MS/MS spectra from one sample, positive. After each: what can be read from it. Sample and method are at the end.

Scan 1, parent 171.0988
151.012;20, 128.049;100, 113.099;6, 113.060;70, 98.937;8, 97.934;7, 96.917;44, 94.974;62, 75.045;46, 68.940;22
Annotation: Small ions: 113.060 C6H9O2+.

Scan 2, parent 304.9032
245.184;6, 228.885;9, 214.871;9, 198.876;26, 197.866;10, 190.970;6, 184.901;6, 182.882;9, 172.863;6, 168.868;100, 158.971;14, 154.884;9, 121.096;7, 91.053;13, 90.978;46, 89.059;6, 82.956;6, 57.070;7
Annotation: Reads as inorganic or metal-containing ion. (p = 0.80).

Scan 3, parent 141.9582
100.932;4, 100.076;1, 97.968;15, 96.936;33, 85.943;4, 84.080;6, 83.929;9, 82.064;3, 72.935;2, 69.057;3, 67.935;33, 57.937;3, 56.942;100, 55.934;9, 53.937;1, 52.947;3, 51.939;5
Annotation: Reads as inorganic or metal-containing ion. (p = 0.80).

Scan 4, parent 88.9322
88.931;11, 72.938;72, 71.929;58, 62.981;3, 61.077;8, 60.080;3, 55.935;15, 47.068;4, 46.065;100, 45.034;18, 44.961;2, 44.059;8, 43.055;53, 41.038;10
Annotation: Probably not a sample metabolite as such: iron adduct ion, FeHO2+. (p = 0.97).

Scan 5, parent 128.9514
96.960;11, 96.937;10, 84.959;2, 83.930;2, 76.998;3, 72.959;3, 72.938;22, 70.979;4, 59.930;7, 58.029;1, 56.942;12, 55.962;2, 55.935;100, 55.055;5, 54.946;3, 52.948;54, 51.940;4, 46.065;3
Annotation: Reads as inorganic or metal-containing ion. (p = 0.80).

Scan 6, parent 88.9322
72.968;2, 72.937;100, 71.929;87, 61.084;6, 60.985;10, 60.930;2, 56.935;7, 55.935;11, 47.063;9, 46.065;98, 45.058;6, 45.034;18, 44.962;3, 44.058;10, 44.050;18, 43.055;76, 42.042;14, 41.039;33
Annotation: Probably not a sample metabolite as such: iron adduct ion, FeHO2+. (p = 0.97).

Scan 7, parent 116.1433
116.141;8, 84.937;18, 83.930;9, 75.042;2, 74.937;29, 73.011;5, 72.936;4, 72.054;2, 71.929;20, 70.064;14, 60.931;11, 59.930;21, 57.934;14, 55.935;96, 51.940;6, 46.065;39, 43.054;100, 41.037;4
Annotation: C7H18N+; most likely C7H17N as [M+H]+. No structure assigned. Some main peaks are unassigned, so the spectrum may be mixed.

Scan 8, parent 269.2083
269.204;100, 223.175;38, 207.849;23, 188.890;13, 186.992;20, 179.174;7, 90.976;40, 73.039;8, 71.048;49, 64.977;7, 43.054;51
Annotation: Small ions: 43.054 C3H7+.

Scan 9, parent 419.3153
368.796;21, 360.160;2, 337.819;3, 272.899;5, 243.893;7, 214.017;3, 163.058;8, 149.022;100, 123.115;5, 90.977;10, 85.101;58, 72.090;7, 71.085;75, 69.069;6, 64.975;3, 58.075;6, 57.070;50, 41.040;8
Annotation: Ion formula probably C26H43O4+. The call may need more than this one scan. (p = 0.74).
Assigned peaks: 57.070 C4H9+; 69.069 C5H9+; 71.085 C5H11+; 85.101 C6H13+

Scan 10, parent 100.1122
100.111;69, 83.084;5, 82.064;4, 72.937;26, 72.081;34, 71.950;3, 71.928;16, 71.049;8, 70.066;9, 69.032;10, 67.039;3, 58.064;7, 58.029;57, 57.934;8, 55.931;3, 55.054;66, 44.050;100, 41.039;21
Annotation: Ion formula probably C6H14N+. The call may need more than this one scan. (p = 0.84).
Assigned peaks: 41.039 C3H5+ (loss of C3H9N); 44.050 C2H6N+ (loss of C4H8); 55.054 C4H7+ (loss of C2H7N); 58.064 C3H8N+ (loss of C3H6); 72.081 C4H10N+ (loss of C2H4); 83.084 C6H11+ (loss of NH3); 100.111 C6H14N+ precursor
Ranked candidates for C6H13N [M+H]+: CC1CCCCN1, p=9%; Cyclohexylamine, NC1CCCCC1, p=5%; other, p=86%

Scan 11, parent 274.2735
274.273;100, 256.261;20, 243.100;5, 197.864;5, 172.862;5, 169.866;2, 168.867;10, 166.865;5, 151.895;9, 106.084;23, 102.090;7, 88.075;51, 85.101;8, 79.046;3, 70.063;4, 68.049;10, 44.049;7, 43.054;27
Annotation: Tentatively Lauryldiethanolamine, CCCCCCCCCCCCN(CCO)CCO or a related isomer (C16H35NO2, [M+H]+). (p = 0.57).
Assigned peaks: 43.054 C3H7+; 44.049 C2H6N+; 68.049 C4H6N+; 85.101 C6H13+ (loss of C10H23NO2); 88.075 C4H10NO+ (loss of C12H26O); 274.273 C16H36NO2+ precursor
Ranked candidates: Lauryldiethanolamine, CCCCCCCCCCCCN(CCO)CCO as [M+H]+, p=33%; Palmitic acid, CCCCCCCCCCCCCCCC(=O)O as [M+NH4]+, p=30%; other, p=37%

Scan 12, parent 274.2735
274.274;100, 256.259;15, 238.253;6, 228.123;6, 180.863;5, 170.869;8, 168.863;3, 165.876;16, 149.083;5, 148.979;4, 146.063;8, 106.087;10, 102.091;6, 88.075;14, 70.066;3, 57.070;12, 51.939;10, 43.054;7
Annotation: Composition C16H36NO2+; not identified further.

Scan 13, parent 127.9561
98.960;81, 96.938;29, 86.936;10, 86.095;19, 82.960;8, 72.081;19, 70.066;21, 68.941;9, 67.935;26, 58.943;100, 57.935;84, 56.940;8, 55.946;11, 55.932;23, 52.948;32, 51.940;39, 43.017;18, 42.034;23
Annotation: Reads as inorganic or metal-containing ion. (p = 0.80).

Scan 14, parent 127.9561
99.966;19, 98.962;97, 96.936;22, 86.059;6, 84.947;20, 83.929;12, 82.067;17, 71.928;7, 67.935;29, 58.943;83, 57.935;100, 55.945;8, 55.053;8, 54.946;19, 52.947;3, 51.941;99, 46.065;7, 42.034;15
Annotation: Reads as inorganic or metal-containing ion. (p = 0.80).

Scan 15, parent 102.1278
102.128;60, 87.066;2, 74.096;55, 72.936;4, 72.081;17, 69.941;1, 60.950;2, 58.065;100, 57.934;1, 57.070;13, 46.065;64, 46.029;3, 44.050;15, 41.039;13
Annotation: Likely Triethylamine, CCN(CC)CC (C6H15N, [M+H]+). Class: Organonitrogen compounds. (p = 0.80).
Assigned peaks: 41.039 C3H5+ (loss of C3H11N); 44.050 C2H6N+ (loss of C4H10); 46.065 C2H8N+ (loss of C4H8); 57.070 C4H9+ (loss of C2H7N); 58.065 C3H8N+ (loss of C3H8); 72.081 C4H10N+ (loss of C2H6); 74.096 C4H12N+ (loss of C2H4); 102.128 C6H16N+ precursor
Ranked candidates for C6H15N [M+H]+: Triethylamine, CCN(CC)CC, p=80%; other, p=20%

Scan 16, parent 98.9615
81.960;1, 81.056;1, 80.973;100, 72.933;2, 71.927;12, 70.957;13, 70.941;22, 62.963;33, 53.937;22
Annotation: Reads as inorganic or metal-containing ion. (p = 0.80).

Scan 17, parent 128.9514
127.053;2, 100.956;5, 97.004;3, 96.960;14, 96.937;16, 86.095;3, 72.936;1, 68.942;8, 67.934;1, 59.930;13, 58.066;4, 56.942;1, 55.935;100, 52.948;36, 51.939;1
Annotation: Reads as inorganic or metal-containing ion. (p = 0.80).

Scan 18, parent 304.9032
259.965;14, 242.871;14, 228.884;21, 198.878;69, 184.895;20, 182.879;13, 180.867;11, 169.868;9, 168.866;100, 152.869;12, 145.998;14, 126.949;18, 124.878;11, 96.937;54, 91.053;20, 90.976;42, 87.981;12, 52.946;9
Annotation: Reads as inorganic or metal-containing ion. (p = 0.80).

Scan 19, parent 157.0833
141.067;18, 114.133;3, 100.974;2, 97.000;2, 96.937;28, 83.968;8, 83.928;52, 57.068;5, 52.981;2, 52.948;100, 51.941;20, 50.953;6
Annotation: Reads as inorganic or metal-containing ion. (p = 0.80).

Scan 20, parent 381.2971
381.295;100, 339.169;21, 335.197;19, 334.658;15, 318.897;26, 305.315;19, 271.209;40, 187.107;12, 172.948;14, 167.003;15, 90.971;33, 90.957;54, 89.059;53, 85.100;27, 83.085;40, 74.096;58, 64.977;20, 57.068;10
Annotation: Small ions: 89.059 C4H9O2+, 83.085 C6H11+, 74.096 C4H12N+.

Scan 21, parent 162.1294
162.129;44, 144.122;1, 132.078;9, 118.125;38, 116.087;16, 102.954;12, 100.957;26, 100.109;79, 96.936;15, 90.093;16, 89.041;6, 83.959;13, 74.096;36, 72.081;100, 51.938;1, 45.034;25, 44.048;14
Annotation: Neutral losses: C2H6O to 116.087. Small ions: 74.096 C4H12N+.

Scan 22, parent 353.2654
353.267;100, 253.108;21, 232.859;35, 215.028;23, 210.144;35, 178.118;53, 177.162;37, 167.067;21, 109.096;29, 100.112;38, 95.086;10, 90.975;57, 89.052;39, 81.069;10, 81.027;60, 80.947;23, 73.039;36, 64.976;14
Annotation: Small ions: 100.112 C6H14N+, 73.039 C2H5N2O+.

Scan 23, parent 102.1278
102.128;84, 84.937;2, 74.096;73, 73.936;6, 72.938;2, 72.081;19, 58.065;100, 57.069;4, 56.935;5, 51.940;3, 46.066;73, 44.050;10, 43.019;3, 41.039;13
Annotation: Likely Triethylamine, CCN(CC)CC (C6H15N, [M+H]+). (p = 0.80).
Assigned peaks: 41.039 C3H5+ (loss of C3H11N); 44.050 C2H6N+ (loss of C4H10); 46.066 C2H8N+ (loss of C4H8); 58.065 C3H8N+ (loss of C3H8); 72.081 C4H10N+ (loss of C2H6); 74.096 C4H12N+ (loss of C2H4); 102.128 C6H16N+ precursor
Ranked candidates for C6H15N [M+H]+: Triethylamine, CCN(CC)CC, p=80%; other, p=20%

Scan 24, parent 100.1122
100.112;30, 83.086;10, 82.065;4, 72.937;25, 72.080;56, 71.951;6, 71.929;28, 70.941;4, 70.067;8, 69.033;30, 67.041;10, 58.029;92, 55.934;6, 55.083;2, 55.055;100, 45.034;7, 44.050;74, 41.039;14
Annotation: Ion formula probably C6H14N+. The call may need more than this one scan. (p = 0.84).
Assigned peaks: 41.039 C3H5+ (loss of C3H9N); 44.050 C2H6N+ (loss of C4H8); 55.055 C4H7+ (loss of C2H7N); 72.080 C4H10N+ (loss of C2H4); 83.086 C6H11+ (loss of NH3); 100.112 C6H14N+ precursor
Ranked candidates for C6H13N [M+H]+: CC1CCCCN1, p=9%; Cyclohexylamine, NC1CCCCC1, p=5%; other, p=86%

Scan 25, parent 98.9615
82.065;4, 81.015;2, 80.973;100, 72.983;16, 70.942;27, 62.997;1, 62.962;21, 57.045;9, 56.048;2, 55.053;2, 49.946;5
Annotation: Reads as inorganic or metal-containing ion. (p = 0.80).

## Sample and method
Source: Homo sapiens
MS platform: 6545 Q-TOF LC/MS
Dataset: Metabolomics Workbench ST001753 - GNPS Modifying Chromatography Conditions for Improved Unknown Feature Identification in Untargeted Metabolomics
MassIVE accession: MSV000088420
